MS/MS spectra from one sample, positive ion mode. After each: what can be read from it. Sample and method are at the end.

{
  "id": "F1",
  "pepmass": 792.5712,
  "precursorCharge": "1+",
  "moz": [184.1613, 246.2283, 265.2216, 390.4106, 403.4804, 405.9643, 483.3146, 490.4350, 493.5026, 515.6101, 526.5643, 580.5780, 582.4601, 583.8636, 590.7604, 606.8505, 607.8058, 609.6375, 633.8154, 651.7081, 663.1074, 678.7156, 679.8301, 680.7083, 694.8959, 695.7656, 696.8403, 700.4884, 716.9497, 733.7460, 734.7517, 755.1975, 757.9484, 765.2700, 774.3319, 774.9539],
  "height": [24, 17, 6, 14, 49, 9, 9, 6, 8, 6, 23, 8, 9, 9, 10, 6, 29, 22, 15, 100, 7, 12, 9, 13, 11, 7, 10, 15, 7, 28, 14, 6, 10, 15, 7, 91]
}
Ion formula probably C42H83NO10P+. Much of the strong signal is not assigned to this ion. Eluted at 49.9 min.

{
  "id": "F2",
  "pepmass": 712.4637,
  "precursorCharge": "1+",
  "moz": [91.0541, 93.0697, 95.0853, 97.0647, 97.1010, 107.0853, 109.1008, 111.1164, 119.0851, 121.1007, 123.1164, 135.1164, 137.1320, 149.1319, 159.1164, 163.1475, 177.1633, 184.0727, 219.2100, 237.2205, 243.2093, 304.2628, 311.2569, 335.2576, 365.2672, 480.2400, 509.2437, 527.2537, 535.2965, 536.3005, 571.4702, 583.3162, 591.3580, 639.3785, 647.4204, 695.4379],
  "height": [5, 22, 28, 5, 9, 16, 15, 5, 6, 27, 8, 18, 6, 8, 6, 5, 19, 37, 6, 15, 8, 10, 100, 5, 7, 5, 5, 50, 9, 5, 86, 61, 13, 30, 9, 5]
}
Fragments with one fitting formula: 159.1164 C12H15+, 149.1319 C11H17+, 137.1320 C10H17+, 135.1164 C10H15+, 123.1164 C9H15+, 121.1007 C9H13+, 119.0851 C9H11+, 111.1164 C8H15+, 109.1008 C8H13+, 107.0853 C8H11+, 97.1010 C7H13+, 95.0853 C7H11+, 93.0697 C7H9+. Formula candidates: C44H62N3O5+ (score 0.12, explains 94%). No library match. Eluted at 50.0 min.

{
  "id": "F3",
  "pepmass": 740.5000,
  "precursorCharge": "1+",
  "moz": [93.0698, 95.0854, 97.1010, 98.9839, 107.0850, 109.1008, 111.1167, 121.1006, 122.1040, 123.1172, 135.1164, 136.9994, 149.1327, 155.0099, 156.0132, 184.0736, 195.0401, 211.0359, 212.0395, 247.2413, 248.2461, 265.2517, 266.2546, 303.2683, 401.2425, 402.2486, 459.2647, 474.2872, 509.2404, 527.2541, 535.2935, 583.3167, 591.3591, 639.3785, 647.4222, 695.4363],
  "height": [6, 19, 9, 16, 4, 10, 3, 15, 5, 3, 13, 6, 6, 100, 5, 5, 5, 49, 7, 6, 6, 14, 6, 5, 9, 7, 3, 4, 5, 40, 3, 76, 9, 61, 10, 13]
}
Fragments with one fitting formula: 149.1327 C11H17+, 135.1164 C10H15+, 121.1006 C9H13+, 109.1008 C8H13+, 97.1010 C7H13+, 95.0854 C7H11+, 93.0698 C7H9+. Formula: undetermined. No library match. Eluted at 50.0 min.

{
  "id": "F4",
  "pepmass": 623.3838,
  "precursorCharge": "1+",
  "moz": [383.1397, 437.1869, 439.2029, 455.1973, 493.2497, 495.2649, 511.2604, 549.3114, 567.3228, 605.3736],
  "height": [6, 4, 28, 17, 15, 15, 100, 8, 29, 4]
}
Losses from the precursor: C4H8 to 567.3228. Formula candidates: C45H51O2+ (score 0.38, explains 100%); C38H56O5P+ (score 0.28, explains 100%). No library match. Eluted at 50.0 min.

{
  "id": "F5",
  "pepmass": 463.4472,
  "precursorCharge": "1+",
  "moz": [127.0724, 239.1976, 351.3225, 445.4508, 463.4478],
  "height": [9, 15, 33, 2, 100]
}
Likely formula C27H54N6 ([M+H]+, ion C27H55N6+). Likely class: Triazines. Confidence 0.81. Eluted at 50.2 min.
Peak assignments: 463.4478 = C27H55N6+ precursor; 351.3225 = C19H39N6+ (loss of C8H16); 239.1976 = C11H23N6+
Structure candidates for C27H54N6 [M+H]+, most likely first: CC(C)(C)CC(C)(C)Nc1nc(NC(C)(C)CC(C)(C)C)nc(NC(C)(C)CC(C)(C)C)n1, p=23%; CCCCCC(C)(C)Nc1nc(NC(C)(C)CCCCC)nc(NC(C)(C)CCCCC)n1, p=9%; CCCCC(CC)CNc1nc(NCC(CC)CCCC)nc(NCC(CC)CCCC)n1, p=7%; CCCCCC(C)(C)Nc1nc(N)nc(N(C(C)(C)CCCCC)C(C)(C)CCCCC)n1, p=6%; other, p=55%

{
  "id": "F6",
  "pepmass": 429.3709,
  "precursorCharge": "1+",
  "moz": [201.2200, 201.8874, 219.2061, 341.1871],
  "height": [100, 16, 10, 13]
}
Ion formula probably C29H49O2+. Confidence 0.81. Eluted at 50.3 min.
Peak assignments: 201.2200 = C13H29O+

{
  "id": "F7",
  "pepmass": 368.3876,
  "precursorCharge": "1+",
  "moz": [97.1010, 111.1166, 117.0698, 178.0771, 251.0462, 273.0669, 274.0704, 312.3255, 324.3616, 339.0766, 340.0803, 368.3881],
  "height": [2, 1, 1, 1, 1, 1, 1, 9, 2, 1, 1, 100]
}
Ion formula probably C24H50NO+. Confidence 0.75. Eluted at 50.3 min.
Peak assignments: 368.3881 = C24H50NO+ precursor; 324.3616 = C22H46N+ (loss of C2H4O); 312.3255 = C20H42NO+ (loss of C4H8); 111.1166 = C8H15+; 97.1010 = C7H13+
Structure candidates for C24H49NO [M+H]+, most likely first: 16-(tert-butylamino)-3,7,11,15-tetramethylhexadec-2-en-1-ol, CC(=CCO)CCCC(C)CCCC(C)CCCC(C)CNC(C)(C)C, p=10%; other, p=90%

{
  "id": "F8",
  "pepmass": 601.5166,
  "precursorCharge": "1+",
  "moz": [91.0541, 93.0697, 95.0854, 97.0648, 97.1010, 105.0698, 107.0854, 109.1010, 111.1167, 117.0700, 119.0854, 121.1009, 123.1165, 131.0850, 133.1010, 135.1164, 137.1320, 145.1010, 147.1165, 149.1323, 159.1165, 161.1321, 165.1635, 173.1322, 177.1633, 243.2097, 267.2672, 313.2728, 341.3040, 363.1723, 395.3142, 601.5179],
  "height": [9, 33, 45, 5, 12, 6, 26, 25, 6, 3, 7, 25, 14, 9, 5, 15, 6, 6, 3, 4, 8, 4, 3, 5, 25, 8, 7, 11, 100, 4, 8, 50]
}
Ion formula probably C39H69O4+. Eluted at 50.4 min.
Peak assignments: 601.5179 = C39H69O4+ precursor; 395.3142 = C24H43O4+; 341.3040 = C21H41O3+; 313.2728 = C19H37O3+; 267.2672 = C18H35O+; 243.2097 = C18H27+; 177.1633 = C13H21+; 173.1322 = C13H17+; 161.1321 = C12H17+; 159.1165 = C12H15+; 145.1010 = C11H13+; 137.1320 = C10H17+; 135.1164 = C10H15+; 133.1010 = C10H13+; 131.0850 = C10H11+; 123.1165 = C9H15+; 121.1009 = C9H13+; 119.0854 = C9H11+; 111.1167 = C8H15+; 109.1010 = C8H13+; 107.0854 = C8H11+; 105.0698 = C8H9+; 97.1010 = C7H13+; 97.0648 = C6H9O+; 95.0854 = C7H11+; 93.0697 = C7H9+; 91.0541 = C7H7+

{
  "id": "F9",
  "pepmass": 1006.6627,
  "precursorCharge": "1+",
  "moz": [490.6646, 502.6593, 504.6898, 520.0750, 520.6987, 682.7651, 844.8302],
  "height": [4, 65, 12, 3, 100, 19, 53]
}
Ion formula C52H96NO17+; adduct and structure open. A better scan would help confirm this. Much of the strong signal is not assigned to this ion. Eluted at 50.4 min.

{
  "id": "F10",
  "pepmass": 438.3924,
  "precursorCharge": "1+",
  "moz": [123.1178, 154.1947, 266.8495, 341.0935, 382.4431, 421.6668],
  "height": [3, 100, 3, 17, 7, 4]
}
Ion formula probably C27H52NO3+. Much of the strong signal is not assigned to this ion. Eluted at 50.4 min.

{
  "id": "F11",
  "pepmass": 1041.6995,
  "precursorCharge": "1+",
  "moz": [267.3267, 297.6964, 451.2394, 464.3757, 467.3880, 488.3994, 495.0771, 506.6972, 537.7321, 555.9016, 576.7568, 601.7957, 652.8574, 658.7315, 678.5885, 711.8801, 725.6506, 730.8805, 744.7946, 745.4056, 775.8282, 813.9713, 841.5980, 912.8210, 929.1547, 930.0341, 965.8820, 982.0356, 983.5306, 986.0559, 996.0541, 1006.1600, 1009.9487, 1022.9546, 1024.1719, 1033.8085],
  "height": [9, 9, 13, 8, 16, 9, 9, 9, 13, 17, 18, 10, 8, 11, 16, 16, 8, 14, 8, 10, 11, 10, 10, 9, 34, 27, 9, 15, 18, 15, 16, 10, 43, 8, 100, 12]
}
Ion formula probably C52H101N2O18+. This ion alone may not settle the call. Much of the strong signal is not assigned to this ion. Eluted at 50.4 min.

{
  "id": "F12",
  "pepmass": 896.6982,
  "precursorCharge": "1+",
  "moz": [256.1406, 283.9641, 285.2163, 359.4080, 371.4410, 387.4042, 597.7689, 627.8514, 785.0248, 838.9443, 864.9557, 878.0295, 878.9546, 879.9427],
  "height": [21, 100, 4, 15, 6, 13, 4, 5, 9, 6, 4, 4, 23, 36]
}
Ion formula probably C48H98NO13+. A better scan would help confirm this. Eluted at 50.5 min.

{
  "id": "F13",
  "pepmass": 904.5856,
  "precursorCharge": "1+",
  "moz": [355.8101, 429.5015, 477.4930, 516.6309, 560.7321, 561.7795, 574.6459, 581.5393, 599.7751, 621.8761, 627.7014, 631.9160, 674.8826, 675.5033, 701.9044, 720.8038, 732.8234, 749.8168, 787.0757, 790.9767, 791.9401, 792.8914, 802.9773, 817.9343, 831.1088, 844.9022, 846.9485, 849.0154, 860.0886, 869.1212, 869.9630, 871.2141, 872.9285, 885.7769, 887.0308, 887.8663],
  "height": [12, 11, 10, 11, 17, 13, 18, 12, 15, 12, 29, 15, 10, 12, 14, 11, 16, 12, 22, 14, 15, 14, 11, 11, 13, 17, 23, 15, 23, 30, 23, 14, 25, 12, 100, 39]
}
Ion formula probably C47H87NO13P+. This ion alone may not settle the call. Much of the strong signal is not assigned to this ion. Eluted at 50.5 min.

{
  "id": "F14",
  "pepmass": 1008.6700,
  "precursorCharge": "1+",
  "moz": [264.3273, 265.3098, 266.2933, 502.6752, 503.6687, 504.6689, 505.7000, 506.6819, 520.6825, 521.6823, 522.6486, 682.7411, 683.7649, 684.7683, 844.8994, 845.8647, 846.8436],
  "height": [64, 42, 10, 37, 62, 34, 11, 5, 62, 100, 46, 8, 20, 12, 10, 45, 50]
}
Ion formula probably C52H96NO17+. The selected precursor is its M+2 isotope peak. Eluted at 50.5 min.

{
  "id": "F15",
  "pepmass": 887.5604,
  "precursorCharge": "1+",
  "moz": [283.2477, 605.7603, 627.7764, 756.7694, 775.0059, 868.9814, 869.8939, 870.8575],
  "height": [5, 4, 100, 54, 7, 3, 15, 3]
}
Ion formula probably C47H84O13P+. A better scan would help confirm this. Much of the strong signal is not assigned to this ion. Eluted at 50.5 min.

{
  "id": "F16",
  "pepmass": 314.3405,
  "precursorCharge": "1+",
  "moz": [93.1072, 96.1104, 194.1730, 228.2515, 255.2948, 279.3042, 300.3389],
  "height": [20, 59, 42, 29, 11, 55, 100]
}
Ion formula probably C20H44NO+. Much of the strong signal is not assigned to this ion. Eluted at 50.6 min.

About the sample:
Organism or sample type: Homo sapiens
Instrument: LTQ Orbitrap Velos
Study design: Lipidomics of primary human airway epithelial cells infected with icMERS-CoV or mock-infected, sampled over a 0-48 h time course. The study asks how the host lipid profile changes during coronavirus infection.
Sample: time: 0 h; treatment: mock infection; method: lipidomics LC-MS/MS positive mode, HSS T3 column, LTQ Orbitrap Velos; material: primary human airway epithelial cells
Study: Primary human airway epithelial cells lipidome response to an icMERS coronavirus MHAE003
